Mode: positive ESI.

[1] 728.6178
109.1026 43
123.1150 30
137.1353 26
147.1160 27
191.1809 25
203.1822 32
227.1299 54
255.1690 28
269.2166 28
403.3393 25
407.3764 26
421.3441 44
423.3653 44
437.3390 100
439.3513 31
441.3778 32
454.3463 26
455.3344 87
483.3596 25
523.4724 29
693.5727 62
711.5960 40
Not annotated. Observed at 1189 s.

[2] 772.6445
95.0855 19 C7H11+
109.1007 31 C8H13+
135.1173 10
137.1327 8 C10H17+
149.1330 11
175.1444 11
187.1465 9
189.1640 58 C14H21+
199.1495 10
201.1642 14 C15H21+
203.1772 14
205.1955 32 C15H25+
217.1974 13
219.1753 9 C15H23O+
219.2084 19
397.3810 13 C29H49+
405.3475 28
407.3685 38 C30H47+
408.3721 8
423.3619 100 C30H47O+
424.3642 14
441.3712 9 C30H49O2+
Best ion formula, uncertain: C48H86NO6+. Observed at 1190 s.

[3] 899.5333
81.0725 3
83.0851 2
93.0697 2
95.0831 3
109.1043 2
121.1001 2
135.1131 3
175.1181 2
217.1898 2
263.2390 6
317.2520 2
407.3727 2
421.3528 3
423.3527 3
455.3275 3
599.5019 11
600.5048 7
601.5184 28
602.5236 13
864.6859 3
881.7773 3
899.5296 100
Small ions: 93.0697 C7H9+, 83.0851 C6H11+. Observed at 1190 s.

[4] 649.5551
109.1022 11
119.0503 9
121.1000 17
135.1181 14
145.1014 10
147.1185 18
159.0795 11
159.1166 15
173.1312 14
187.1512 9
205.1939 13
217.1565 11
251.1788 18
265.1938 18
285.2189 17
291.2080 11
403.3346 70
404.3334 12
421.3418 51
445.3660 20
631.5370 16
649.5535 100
Small ions: 159.1166 C12H15+, 145.1014 C11H13+. Observed at 1191 s.

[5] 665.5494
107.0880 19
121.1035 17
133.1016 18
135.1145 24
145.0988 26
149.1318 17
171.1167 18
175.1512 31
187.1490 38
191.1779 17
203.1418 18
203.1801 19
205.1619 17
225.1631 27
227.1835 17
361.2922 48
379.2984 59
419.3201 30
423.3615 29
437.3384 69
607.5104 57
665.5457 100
Small ions: 171.1167 C13H15+. Observed at 1192 s.

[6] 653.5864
95.0876 14
109.1015 25 C8H13+
121.1033 12
133.1008 13
149.1362 18
163.1505 10
187.1501 10
189.1641 20 C14H21+
191.1801 98 C14H23+
192.1828 11
201.1649 12
203.1803 36 C15H23+
205.1973 19
215.1779 11
217.1934 39
233.1900 14 C16H25O+
235.2080 12
299.2743 14 C22H35+
397.3038 15
407.3665 25 C30H47+
425.3772 100 C30H49O+
426.3858 22 C30H50O+•
Likely formula C44H76O3 ([M+H]+, ion C44H77O3+). Observed at 1197 s.
Candidates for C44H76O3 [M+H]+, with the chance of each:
- Faradiol 3-myristate, CCCCCCCCCCCCCC(=O)OC1CCC2(C)C(CCC3(C)C2CCC2C4C(C)C(C)=CCC4(C)C(O)CC23C)C1(C)C: 0.20
- Maniladiol-3-o-myristate, CCCCCCCCCCCCCC(=O)OC1CCC2(C)C(CCC3(C)C2CC=C2C4CC(C)(C)CCC4(C)C(O)CC23C)C1(C)C: 0.05
- C=C(C)C1CCC2(CO)CCC3(C)C(CCC4C5(C)CCC(OC(=O)CCCCCCCCCCCCC)C(C)(C)C5CCC43C)C12: 0.03
- something else: 0.72

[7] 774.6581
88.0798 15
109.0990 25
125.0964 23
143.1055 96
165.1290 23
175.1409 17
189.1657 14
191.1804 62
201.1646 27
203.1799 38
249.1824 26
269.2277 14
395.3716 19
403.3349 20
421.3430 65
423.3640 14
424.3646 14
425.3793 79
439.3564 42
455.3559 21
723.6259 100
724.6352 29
Small ions: 125.0964 C8H13O+. Observed at 1197 s.

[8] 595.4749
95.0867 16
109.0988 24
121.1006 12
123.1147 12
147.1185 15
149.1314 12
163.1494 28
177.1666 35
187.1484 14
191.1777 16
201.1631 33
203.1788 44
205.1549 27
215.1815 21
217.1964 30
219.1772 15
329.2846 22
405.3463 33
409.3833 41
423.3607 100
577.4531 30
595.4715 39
No confident match or formula. Observed at 1202 s.

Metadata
Source given for the study: eudicotyledons
Instrument: Maxis II q-TOF
Preparation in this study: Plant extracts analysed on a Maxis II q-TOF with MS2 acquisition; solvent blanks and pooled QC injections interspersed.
Project: Various plant parts
MassIVE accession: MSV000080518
